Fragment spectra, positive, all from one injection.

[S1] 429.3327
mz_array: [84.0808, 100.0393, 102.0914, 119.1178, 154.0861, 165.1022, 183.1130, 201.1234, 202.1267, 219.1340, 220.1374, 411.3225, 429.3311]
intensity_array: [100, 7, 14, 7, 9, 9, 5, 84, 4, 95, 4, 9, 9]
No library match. Formula candidates: C23H45N2O5+ (score 0.80, explains 88%). The first would be C23H44N2O5 as [M+H]+. Assuming C23H45N2O5+: main product ions: 219.1340 C9H19N2O4+, 84.0808 C5H10N+. It comes off at 778 s.

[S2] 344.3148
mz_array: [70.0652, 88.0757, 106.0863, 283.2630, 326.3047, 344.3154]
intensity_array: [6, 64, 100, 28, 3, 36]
Assigned ions: 106.0863 C4H12NO2+, 88.0757 C4H10NO+. Likely N,N-bis(2-hydroxyethyl)hexadecanamide, CCCCCCCCCCCCCCCC(=O)N(CCO)CCO or a close isomer (C20H41NO3, [M+H]+). Likely class: Fatty Acyls. It comes off at 894 s.
Possible structures for C20H41NO3 [M+H]+ (probability): 78% N,N-bis(2-hydroxyethyl)hexadecanamide, CCCCCCCCCCCCCCCC(=O)N(CCO)CCO | 22% not listed

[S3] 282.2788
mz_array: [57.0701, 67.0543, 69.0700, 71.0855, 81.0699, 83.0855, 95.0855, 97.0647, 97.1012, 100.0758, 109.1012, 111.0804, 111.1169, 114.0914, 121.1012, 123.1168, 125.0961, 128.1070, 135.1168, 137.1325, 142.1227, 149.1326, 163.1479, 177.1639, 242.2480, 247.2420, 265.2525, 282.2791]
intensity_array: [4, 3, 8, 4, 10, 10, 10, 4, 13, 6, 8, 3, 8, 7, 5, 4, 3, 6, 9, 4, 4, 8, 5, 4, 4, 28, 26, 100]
Fragments: 265.2525 C18H33O+, 247.2420 C18H31+, 97.1012 C7H13+, 95.0855 C7H11+, 83.0855 C6H11+, 81.0699 C6H9+. Tentatively the lipid FA 18:1 amide (C18H35NO, [M+H]+). It comes off at 964 s.

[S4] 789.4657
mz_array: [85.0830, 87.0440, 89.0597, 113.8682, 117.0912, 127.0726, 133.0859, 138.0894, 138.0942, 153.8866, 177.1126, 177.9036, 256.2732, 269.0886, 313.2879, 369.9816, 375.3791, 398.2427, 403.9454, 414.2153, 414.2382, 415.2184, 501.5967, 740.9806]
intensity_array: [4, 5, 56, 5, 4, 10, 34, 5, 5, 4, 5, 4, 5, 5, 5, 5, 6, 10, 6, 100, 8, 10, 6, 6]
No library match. No formula scored well. By mass alone: 133.0859 C6H13O3+, 89.0597 C4H9O2+. Often a marker: 133.0859 (polyethylene glycol unit), 89.0597 (polyethylene glycol unit); isomers are possible. It comes off at 914 s.

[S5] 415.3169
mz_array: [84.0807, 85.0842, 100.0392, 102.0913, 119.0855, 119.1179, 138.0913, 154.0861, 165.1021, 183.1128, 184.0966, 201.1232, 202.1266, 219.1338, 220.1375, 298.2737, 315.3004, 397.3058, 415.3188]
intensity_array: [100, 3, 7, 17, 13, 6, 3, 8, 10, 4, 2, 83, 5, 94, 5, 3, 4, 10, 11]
Main product ions: 219.1338 C9H19N2O4+, 201.1232 C9H17N2O3+, 102.0913 C5H12NO+, 84.0807 C5H10N+. Best ion formula, uncertain: C22H43N2O5+. It comes off at 743 s.

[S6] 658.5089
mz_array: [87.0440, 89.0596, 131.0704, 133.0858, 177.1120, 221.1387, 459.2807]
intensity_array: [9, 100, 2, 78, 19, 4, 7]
Main product ions: 177.1120 C8H17O4+, 133.0858 C6H13O3+, 89.0596 C4H9O2+. Ion C33H72NO11+, likely [M+NH4]+ of C33H68O11; structure open. Likely class: Organooxygen compounds. It comes off at 914 s.
Possible structures for C33H68O11 [M+NH4]+ (probability): 23% C13-Alcohol-10-ethoxylate, CCCCCCCCCCCCCOCCOCCOCCOCCOCCOCCOCCOCCOCCOCCO | 20% CCCCCCCCCCCC(C)OCCOCCOCCOCCOCCOCCOCCOCCOCCOCCO | 5% CC(C)CCCCCCCCCCOCCOCCOCCOCCOCCOCCOCCOCCOCCOCCO | 52% not listed

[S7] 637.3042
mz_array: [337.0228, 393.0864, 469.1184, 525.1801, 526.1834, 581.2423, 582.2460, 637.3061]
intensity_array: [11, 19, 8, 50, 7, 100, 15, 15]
Fragment formulas: 581.2423 C29H43O8P2+, 525.1801 C25H35O8P2+, 393.0864 C15H23O8P2+, 337.0228 C11H15O8P2+. Best ion formula, uncertain: C33H51O8P2+. It comes off at 870 s.
Possible structures for C33H50O8P2 [M+H]+ (probability): 47% CC(C)(C)c1ccc(OP2(=O)OCC3(CO2)COP(=O)(Oc2ccc(C(C)(C)C)cc2C(C)(C)C)OC3)c(C(C)(C)C)c1 | 53% not listed

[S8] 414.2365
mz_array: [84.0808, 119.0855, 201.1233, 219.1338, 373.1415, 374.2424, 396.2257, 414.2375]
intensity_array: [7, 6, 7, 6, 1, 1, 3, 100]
Best ion formula, uncertain: C21H33N3NaO4+. Another ion of the same compound would help confirm this. It comes off at 741 s.

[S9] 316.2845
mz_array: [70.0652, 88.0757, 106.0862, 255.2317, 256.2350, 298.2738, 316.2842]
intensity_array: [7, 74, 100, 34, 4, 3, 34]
Peaks explained: 255.2317 C16H31O2+, 106.0862 C4H12NO2+, 88.0757 C4H10NO+, 70.0652 C4H8N+. Tentatively N,N-bis(2-hydroxyethyl)tetradecanamide, CCCCCCCCCCCCCC(=O)N(CCO)CCO or a related isomer (C18H37NO3, [M+H]+). It comes off at 787 s.
Possible structures for C18H37NO3 [M+H]+ (probability): 62% N,N-bis(2-hydroxyethyl)tetradecanamide, CCCCCCCCCCCCCC(=O)N(CCO)CCO | 38% not listed

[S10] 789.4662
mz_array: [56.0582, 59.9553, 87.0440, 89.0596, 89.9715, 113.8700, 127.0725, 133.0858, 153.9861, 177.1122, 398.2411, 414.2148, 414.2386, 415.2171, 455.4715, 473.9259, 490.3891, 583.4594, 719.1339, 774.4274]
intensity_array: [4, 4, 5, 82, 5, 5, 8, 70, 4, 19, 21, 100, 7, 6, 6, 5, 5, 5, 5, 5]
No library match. No formula scored well. By mass alone: 133.0858 C6H13O3+, 89.0596 C4H9O2+, 87.0440 C4H7O2+. Often a marker: 133.0858 (polyethylene glycol unit), 89.0596 (polyethylene glycol unit); isomers are possible. It comes off at 887 s.

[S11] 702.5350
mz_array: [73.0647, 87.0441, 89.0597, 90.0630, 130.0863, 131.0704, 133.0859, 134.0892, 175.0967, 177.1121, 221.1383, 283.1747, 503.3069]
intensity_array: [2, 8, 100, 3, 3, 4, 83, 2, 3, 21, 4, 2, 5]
Peaks explained: 133.0859 C6H13O3+, 89.0597 C4H9O2+. Best ion formula, uncertain: C35H76NO12+. It comes off at 889 s.
Possible structures for C35H72O12 [M+NH4]+ (probability): 41% CCCCCCCCCCCCCOCCOCCOCCOCCOCCOCCOCCOCCOCCOCCOCCO | 59% not listed

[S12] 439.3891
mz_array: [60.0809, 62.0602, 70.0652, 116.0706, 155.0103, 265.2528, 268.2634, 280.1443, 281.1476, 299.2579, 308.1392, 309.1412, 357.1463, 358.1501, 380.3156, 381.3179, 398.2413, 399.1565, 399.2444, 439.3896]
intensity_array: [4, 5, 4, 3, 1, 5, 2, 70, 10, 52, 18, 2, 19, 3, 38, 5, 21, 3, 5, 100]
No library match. No formula scored well. Neutral losses: C3H9N to 380.3156. By mass alone: 70.0652 C4H8N+, 62.0602 C2H8NO+, 60.0809 C3H10N+. It comes off at 730 s.

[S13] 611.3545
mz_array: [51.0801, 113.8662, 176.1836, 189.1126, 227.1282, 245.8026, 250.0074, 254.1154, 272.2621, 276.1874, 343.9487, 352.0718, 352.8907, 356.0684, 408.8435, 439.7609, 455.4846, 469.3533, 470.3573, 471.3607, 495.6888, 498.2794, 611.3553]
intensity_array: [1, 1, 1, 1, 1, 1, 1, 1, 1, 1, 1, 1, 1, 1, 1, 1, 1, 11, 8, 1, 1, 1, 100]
Best ion formula, uncertain: C31H56KO9+. Another ion of the same compound would help confirm this. It comes off at 821 s.

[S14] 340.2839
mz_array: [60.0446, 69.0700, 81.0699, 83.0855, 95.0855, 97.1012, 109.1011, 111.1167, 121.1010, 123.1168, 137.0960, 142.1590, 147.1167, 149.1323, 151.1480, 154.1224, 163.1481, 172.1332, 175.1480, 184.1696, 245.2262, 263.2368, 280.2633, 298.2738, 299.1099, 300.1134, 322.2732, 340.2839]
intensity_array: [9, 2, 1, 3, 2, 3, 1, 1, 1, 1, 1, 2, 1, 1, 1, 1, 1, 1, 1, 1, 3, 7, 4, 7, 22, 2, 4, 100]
Peaks explained: 298.2738 C18H36NO2+, 263.2368 C18H31O+, 60.0446 C2H6NO+. Best ion formula, uncertain: C20H38NO3+. It comes off at 848 s.

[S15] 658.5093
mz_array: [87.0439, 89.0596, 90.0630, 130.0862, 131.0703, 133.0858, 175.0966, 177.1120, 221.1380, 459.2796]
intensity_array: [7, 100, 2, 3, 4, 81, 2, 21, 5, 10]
Ion C33H72NO11+, likely [M+NH4]+ of C33H68O11; structure open. Likely class: Organooxygen compounds. It comes off at 893 s.
Possible structures for C33H68O11 [M+NH4]+ (probability): 23% C13-Alcohol-10-ethoxylate, CCCCCCCCCCCCCOCCOCCOCCOCCOCCOCCOCCOCCOCCOCCO | 20% CCCCCCCCCCCC(C)OCCOCCOCCOCCOCCOCCOCCOCCOCCOCCO | 5% CC(C)CCCCCCCCCCOCCOCCOCCOCCOCCOCCOCCOCCOCCOCCO | 52% not listed

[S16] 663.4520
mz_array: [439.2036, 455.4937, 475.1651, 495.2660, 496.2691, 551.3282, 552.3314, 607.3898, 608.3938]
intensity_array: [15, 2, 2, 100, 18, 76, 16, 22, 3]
Fragments: 551.3282 C34H48O4P+, 495.2660 C30H40O4P+. [M+H]+ of C42H63O4P, probably Tris(2,4-di-tert-butylphenyl)phosphate, CC(C)(C)c1ccc(OP(=O)(Oc2ccc(C(C)(C)C)cc2C(C)(C)C)Oc2ccc(C(C)(C)C)cc2C(C)(C)C)c(C(C)(C)C)c1. It comes off at 953 s.
Possible structures for C42H63O4P [M+H]+ (probability): 82% Tris(2,4-di-tert-butylphenyl)phosphate, CC(C)(C)c1ccc(OP(=O)(Oc2ccc(C(C)(C)C)cc2C(C)(C)C)Oc2ccc(C(C)(C)C)cc2C(C)(C)C)c(C(C)(C)C)c1 | 18% not listed

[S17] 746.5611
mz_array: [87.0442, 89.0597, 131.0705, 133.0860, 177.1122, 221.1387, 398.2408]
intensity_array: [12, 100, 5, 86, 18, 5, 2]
Assigned ions: 221.1387 C10H21O5+, 177.1122 C8H17O4+, 133.0860 C6H13O3+, 131.0705 C6H11O3+, 89.0597 C4H9O2+, 87.0442 C4H7O2+. Ion C37H80NO13+, likely [M+NH4]+ of C37H76O13; structure open. Likely class: Organooxygen compounds. It comes off at 905 s.
Possible structures for C37H76O13 [M+NH4]+ (probability): 46% CCCCCCCCCCCCCOCCOCCOCCOCCOCCOCCOCCOCCOCCOCCOCCOCCO | 4% CC(C)CCCCCCCCCCOCCOCCOCCOCCOCCOCCOCCOCCOCCOCCOCCOCCO | 50% not listed

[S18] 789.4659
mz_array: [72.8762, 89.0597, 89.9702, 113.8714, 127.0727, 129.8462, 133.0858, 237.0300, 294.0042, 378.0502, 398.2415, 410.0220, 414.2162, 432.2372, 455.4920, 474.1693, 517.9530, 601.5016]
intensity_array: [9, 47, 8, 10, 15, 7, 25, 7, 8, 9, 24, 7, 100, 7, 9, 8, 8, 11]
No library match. No formula scored well. By mass alone: 133.0858 C6H13O3+, 89.0597 C4H9O2+. Often a marker: 133.0858 (polyethylene glycol unit), 89.0597 (polyethylene glycol unit); isomers are possible. It comes off at 937 s.

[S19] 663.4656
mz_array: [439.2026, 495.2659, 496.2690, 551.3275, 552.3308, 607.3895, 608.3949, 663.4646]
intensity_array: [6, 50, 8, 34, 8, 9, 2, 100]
Best ion formula, uncertain: C33H68NaO11+. Another ion of the same compound would help confirm this. It comes off at 912 s.

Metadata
Source: Micromonospora chokoriensis
Mass spectrometer: Q Exactive
Sample: medium: A1 agar; method: Q Exactive; extract: Bligh and Dyer extraction, lower layer, methanol reconstituted
Project: Micromonospora DesFerrioxamines
Tags: Micromonospora, Desferrioxamine, Ferrioxamine
